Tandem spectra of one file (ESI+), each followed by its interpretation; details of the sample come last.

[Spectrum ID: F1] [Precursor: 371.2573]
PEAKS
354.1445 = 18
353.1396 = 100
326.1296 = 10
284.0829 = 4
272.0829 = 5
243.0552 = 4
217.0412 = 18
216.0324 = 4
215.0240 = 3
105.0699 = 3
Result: Tentative composition C24H35O3+. This scan alone may not settle the call. Some main peaks are unassigned, so the spectrum may be mixed. Observed at 402 s. Collision energy 15.

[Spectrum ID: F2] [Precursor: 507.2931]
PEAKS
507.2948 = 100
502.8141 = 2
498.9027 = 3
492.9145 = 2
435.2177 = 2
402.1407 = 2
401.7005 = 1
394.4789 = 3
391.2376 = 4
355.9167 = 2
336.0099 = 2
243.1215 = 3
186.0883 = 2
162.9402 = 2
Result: Reads as multiply charged ion. This ion alone may not settle the call. (p = 0.90) The spectrum may be mixed. Observed at 532 s. Collision energy 15.

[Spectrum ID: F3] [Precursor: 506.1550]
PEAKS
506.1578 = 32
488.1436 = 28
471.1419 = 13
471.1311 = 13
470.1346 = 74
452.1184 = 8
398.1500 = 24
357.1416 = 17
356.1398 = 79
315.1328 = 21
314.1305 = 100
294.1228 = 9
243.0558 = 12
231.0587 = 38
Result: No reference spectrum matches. Candidate ion formulas, none certain: C24H23F3N3O6+ 0.20. Mass differences fit H2O to 488.1436, 2 H2O to 470.1346. Observed at 314 s. Collision energy 15.

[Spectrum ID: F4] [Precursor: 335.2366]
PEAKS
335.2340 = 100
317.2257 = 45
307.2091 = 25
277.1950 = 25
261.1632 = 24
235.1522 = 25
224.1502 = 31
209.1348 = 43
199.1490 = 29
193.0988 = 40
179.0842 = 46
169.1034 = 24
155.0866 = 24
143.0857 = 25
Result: Tentative composition C24H31O+. This ion alone may not settle the call. Observed at 427 s. Collision energy 15.

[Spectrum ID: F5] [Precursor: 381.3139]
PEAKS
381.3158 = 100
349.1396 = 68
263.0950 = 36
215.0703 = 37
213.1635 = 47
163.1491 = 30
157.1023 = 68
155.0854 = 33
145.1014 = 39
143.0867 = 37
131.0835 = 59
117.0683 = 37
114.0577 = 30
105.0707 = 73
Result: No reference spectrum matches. No formula scored well. Small ions: 163.1491 C12H19+, 157.1023 C12H13+, 145.1014 C11H13+, 143.0867 C11H11+, 105.0707 C8H9+. Observed at 419 s. Collision energy 15.

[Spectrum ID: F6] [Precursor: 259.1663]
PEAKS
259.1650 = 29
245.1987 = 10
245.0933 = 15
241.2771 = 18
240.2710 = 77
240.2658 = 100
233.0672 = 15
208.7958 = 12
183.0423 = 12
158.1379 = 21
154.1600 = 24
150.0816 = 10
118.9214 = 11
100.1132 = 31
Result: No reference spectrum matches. No formula scored well. Small ions: 154.1600 C10H20N+, 100.1132 C6H14N+. Observed at 476 s. Collision energy 15.

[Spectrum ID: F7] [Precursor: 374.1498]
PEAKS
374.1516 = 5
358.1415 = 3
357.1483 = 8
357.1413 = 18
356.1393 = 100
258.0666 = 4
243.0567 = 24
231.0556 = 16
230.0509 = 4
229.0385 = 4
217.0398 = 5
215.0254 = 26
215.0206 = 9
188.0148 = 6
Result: [M+H]+ of C19H20FN3O4; a weak lead is N-acetylciprofloxacin, CC(=O)N1CCN(c2cc3c(cc2F)c(=O)c(C(=O)O)cn3C2CC2)CC1 or something close to it. (p = 0.51). Observed at 376 s. Collision energy 15.
Peak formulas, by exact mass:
217.0398 C11H6FN2O2+
231.0556 C12H8FN2O2+
356.1393 C19H19FN3O3+ (H2O lost)
374.1516 precursor
Chance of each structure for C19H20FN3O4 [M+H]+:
39% N-acetylciprofloxacin, CC(=O)N1CCN(c2cc3c(cc2F)c(=O)c(C(=O)O)cn3C2CC2)CC1
61% something else

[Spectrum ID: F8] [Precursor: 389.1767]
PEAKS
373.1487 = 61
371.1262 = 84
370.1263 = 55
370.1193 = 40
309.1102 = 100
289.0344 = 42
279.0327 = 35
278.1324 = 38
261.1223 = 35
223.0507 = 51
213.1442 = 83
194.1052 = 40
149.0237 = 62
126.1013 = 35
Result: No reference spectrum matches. No formula scored well. Mass differences fit C6H8O6 to 213.1442. Observed at 356 s. Collision energy 15.

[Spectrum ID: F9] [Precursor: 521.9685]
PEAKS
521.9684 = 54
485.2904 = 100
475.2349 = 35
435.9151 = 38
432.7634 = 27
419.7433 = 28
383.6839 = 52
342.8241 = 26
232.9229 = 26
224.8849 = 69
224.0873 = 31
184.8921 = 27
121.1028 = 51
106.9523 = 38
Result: Reads as multiply charged ion. This ion alone may not settle the call. (p = 0.90) The spectrum may be mixed. Observed at 537 s. Collision energy 15.

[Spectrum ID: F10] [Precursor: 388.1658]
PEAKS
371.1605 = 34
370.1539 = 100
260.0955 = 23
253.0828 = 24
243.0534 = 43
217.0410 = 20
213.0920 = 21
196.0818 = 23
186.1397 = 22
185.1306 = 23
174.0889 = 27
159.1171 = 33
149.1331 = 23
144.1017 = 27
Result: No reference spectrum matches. No formula scored well. Mass differences fit H2O to 370.1539. Small ions: 159.1171 C12H15+, 149.1331 C11H17+. Observed at 401 s. Collision energy 15.

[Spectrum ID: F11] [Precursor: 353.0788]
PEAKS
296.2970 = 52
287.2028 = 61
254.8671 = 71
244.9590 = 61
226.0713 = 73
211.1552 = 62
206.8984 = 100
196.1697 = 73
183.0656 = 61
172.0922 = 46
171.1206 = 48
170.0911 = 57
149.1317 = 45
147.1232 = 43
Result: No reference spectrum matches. No formula scored well. Small ions: 147.1232 C5H15N4O+. Observed at 487 s. Collision energy 15.

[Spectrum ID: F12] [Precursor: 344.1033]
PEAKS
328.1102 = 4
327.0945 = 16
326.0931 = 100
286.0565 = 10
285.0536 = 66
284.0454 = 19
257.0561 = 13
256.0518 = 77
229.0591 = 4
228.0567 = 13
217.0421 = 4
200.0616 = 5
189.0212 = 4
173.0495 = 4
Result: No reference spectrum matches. Candidate ion formulas, none certain: C17H15FN3O4+ 0.74. Top candidate: [M+H]+ of C17H14FN3O4. If C17H15FN3O4+: fragments: 326.0931 C17H13FN3O3+, 284.0454 C14H7FN3O3+, 217.0421 C11H6FN2O2+, 200.0616 C11H7FN3+. Mass differences fit H2O to 326.0931. Observed at 346 s. Collision energy 15.

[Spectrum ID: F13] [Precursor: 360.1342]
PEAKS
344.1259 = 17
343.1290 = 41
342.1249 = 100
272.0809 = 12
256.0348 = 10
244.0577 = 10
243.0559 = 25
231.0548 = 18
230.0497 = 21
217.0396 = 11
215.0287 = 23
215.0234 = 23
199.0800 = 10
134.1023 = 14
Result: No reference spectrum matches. No formula scored well. Mass differences fit H2O to 342.1249. Observed at 365 s. Collision energy 15.

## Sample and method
MS platform: Waters SYNAPT G2-S
